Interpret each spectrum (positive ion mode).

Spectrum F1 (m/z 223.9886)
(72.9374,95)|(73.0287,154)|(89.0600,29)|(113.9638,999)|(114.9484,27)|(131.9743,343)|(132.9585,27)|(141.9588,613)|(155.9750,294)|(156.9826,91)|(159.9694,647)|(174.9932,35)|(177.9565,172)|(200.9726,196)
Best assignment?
Likely inorganic or metal-containing ion. RT = 4.0 min

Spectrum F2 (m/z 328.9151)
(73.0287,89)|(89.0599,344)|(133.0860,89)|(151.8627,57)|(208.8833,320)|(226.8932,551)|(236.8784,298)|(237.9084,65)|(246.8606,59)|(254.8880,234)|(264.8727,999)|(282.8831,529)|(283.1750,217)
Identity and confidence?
Likely inorganic or metal-containing ion. RT = 4.0 min

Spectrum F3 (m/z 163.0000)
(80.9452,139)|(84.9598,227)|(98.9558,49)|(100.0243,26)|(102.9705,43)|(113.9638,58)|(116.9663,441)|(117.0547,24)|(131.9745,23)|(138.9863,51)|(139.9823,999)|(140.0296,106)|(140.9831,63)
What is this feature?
Likely inorganic or metal-containing ion. RT = 4.1 min

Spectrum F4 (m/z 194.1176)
(58.0656,156) C3H8N+ loss of C8H8O2|(89.0597,31)|(107.0494,24) C7H7O+ loss of C4H9NO|(111.9685,16)|(133.0859,11)|(135.0441,526) C8H7O2+ loss of C3H9N|(136.0479,21)|(142.9781,11)|(170.9730,26)|(194.1177,999) C11H16NO2+ (precursor)
What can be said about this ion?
Tentatively (4-carboxyphenyl)methyl-trimethylazanium, C[N+](C)(C)Cc1ccc(C(=O)O)cc1 (C11H16NO2, [M]+). RT = 4.2 min.
Chance of each structure for C11H16NO2 [M]+: (4-carboxyphenyl)methyl-trimethylazanium, C[N+](C)(C)Cc1ccc(C(=O)O)cc1: 0.58; (3-carboxyphenyl)methyl-trimethylazanium, C[N+](C)(C)Cc1cccc(C(=O)O)c1: 0.06; something else: 0.36

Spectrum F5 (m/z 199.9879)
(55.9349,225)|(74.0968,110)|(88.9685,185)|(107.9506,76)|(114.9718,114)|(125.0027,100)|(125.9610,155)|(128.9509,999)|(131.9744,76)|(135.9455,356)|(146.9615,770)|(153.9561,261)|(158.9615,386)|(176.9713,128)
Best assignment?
Likely inorganic or metal-containing ion. RT = 4.2 min

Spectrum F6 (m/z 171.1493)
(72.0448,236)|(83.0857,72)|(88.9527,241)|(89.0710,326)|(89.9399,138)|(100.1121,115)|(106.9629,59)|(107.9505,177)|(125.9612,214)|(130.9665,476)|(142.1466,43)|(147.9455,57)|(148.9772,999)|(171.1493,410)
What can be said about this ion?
Best ion formula, uncertain: C9H19N2O+. Some main peaks are unassigned, so the spectrum may be mixed. RT = 4.2 min

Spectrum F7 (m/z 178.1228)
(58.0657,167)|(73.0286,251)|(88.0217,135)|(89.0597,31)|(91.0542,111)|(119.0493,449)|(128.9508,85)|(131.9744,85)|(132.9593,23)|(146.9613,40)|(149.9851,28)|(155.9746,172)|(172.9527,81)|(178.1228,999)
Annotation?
Tentatively trimethyl(phenacyl)azanium, C[N+](C)(C)CC(=O)c1ccccc1 or a related isomer (C11H16NO, [M]+). RT = 4.2 min

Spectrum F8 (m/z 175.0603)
(55.0548,117) C4H7+ loss of C3H4O5|(69.0339,628) C4H5O+ loss of C3H6O4|(83.0494,365) C5H7O+ loss of C2H4O4|(84.9600,100)|(85.0287,222) C4H5O2+ loss of C3H6O3|(87.0442,354) C4H7O2+ loss of C3H4O3|(92.9002,284)|(103.0392,122) C4H7O3+ loss of C3H4O2|(111.0440,185) C6H7O2+ loss of CH2O2 + H2O|(125.0027,273)|(129.0550,133) C6H9O3+ loss of CH2O2|(133.9269,327)|(147.0654,286) C6H11O4+ loss of CO|(151.9377,999)
Which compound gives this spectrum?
Ion formula C7H11O5+; adduct and structure open. RT = 4.2 min.
Chance of each structure: O=COC1COC2C(O)COC12 as [M+H]+: 0.15; O=COC(CO)C1OCC(O)C1O as [M+H-H2O]+: 0.06; [2-(3,4-dihydroxyoxolan-2-yl)-2-hydroxyethyl] formate, O=COCC(O)C1OCC(O)C1O as [M+H-H2O]+: 0.03; something else: 0.76

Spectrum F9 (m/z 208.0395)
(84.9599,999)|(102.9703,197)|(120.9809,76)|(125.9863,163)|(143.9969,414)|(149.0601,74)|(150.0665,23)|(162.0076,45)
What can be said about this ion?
Reads as calcium adduct ion (CaC7H10N3O2+). RT = 4.3 min

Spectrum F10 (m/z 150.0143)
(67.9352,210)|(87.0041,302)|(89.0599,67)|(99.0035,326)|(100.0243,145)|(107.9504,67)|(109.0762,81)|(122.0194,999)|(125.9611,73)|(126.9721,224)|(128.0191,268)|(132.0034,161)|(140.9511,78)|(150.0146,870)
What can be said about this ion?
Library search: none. No formula scored well. Precursor loses H2O to 132.0034, CO to 122.0194. RT = 4.3 min

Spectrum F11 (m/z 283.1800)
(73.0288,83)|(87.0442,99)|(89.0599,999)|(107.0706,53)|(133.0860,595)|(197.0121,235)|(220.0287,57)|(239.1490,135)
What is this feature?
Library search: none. No formula scored well. Small ions: 133.0860 C6H13O3+, 107.0706 C4H11O3+, 89.0599 C4H9O2+, 73.0288 C3H5O2+. Commonly read as 133.0860 (polyethylene glycol unit), 89.0599 (polyethylene glycol unit), though other structures fit. RT = 4.3 min

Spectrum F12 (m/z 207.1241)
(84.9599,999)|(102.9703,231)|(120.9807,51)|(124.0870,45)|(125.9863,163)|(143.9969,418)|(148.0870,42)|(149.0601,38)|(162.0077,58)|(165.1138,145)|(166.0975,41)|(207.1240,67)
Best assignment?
Best ion formula, uncertain: C10H15N4O+. The call may need more than this one scan. Some main peaks are unassigned, so the spectrum may be mixed. RT = 4.3 min

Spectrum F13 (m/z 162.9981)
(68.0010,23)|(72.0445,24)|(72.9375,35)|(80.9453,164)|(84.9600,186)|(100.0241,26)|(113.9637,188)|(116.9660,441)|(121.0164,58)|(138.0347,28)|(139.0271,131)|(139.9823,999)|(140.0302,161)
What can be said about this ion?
Likely inorganic or metal-containing ion. RT = 4.4 min

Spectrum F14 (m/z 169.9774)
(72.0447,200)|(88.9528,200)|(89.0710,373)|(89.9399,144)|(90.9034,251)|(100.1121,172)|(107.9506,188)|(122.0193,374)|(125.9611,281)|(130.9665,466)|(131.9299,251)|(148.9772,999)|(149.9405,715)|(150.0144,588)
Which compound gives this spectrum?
Likely inorganic or metal-containing ion. RT = 4.4 min

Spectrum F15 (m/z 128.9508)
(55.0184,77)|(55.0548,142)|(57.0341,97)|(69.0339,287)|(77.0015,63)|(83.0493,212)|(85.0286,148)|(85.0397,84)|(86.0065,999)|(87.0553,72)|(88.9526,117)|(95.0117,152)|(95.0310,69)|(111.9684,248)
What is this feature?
Best ion formula, uncertain: C2H3Cl2O2+. The call may need more than this one scan. Some main peaks are unassigned, so the spectrum may be mixed. RT = 4.4 min

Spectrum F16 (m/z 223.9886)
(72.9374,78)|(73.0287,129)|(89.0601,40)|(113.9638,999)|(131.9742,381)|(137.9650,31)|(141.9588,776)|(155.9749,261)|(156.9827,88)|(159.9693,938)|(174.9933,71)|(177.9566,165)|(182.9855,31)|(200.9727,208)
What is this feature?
Likely inorganic or metal-containing ion. RT = 4.4 min

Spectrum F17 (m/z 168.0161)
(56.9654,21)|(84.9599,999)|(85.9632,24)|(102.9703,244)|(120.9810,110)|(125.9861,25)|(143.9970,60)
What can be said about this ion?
Likely inorganic or metal-containing ion. RT = 4.4 min

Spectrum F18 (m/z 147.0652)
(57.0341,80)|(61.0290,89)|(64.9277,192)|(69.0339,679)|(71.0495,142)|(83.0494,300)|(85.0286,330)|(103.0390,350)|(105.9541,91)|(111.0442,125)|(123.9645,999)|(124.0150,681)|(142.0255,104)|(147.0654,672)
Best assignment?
Ion formula C6H11O4+; adduct and structure open. Possibly formed in the source. RT = 4.4 min

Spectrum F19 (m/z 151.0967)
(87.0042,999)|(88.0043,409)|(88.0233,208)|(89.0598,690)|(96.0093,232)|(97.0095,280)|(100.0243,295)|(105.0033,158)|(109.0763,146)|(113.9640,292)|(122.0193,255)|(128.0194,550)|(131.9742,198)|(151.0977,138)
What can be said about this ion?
Ion formula C6H15O4+; adduct and structure open. Some main peaks are unassigned, so the spectrum may be mixed. RT = 4.4 min

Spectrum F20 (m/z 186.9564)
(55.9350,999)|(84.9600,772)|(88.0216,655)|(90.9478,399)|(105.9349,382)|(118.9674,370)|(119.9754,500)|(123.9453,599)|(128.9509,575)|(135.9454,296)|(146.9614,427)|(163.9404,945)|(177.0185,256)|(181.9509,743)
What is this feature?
Likely inorganic or metal-containing ion. RT = 4.4 min

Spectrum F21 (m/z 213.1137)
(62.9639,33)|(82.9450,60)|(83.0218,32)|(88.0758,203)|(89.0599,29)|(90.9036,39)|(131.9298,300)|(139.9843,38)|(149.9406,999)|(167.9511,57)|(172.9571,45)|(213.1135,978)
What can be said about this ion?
Likely inorganic or metal-containing ion. RT = 4.4 min

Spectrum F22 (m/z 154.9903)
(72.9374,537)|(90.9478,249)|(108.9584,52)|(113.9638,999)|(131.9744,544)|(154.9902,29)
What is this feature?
Likely inorganic or metal-containing ion. RT = 4.4 min

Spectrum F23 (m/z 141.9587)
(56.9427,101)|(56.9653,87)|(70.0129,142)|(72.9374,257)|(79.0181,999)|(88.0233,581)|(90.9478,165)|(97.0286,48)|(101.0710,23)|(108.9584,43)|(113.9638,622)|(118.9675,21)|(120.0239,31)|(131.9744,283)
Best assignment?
Likely inorganic or metal-containing ion. RT = 4.4 min

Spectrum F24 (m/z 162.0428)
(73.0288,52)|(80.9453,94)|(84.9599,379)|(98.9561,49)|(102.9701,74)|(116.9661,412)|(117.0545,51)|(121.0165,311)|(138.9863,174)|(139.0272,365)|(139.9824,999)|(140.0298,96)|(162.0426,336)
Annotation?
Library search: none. No formula scored well. RT = 4.4 min

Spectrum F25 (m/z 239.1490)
(73.0287,175) C3H5O2+ loss of C7H18O4|(89.0598,999) C4H9O2+ (*CCOCCO)|(91.0531,42)|(133.0858,366) C6H13O3+ (*CCOCCOCCO)|(195.1225,82) C8H19O5+ loss of C2H4O|(223.1173,45) C9H19O6+ loss of CH4
What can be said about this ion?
Likely pentaethylene glycol, OCCOCCOCCOCCOCCO (C10H22O6, [M+H]+). RT = 4.5 min.
Chance of each structure for C10H22O6 [M+H]+: pentaethylene glycol, OCCOCCOCCOCCOCCO: 0.87; something else: 0.13

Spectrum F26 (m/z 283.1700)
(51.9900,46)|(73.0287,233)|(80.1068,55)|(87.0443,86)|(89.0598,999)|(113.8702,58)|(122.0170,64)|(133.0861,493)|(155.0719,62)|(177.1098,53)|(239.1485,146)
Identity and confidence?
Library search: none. No formula scored well. Small ions: 133.0861 C6H13O3+, 89.0598 C4H9O2+, 87.0443 C4H7O2+, 73.0287 C3H5O2+. Commonly read as 133.0861 (polyethylene glycol unit), 89.0598 (polyethylene glycol unit), though other structures fit. RT = 4.5 min

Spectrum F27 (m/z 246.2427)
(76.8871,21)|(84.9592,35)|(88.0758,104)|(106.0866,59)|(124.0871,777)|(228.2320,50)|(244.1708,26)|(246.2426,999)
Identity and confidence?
Ion formula C14H32NO2+; adduct and structure open. RT = 4.5 min

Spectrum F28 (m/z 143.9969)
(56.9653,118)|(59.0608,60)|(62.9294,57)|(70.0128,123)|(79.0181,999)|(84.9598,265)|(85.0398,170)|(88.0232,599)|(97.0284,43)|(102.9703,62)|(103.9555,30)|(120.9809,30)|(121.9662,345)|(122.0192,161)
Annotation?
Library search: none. No formula scored well. Small ions: 79.0181 C5H3O+. RT = 4.5 min

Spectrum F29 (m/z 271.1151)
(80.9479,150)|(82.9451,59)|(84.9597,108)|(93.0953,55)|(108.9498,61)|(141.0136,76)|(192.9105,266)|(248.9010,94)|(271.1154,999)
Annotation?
Ion formula C11H20NaO6+; adduct and structure open. This ion alone may not settle the call. RT = 4.5 min

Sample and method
MS platform: Q Exactive
Run type: blank
Method: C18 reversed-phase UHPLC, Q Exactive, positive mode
Project: EMP 500 Metabolomics
Keywords: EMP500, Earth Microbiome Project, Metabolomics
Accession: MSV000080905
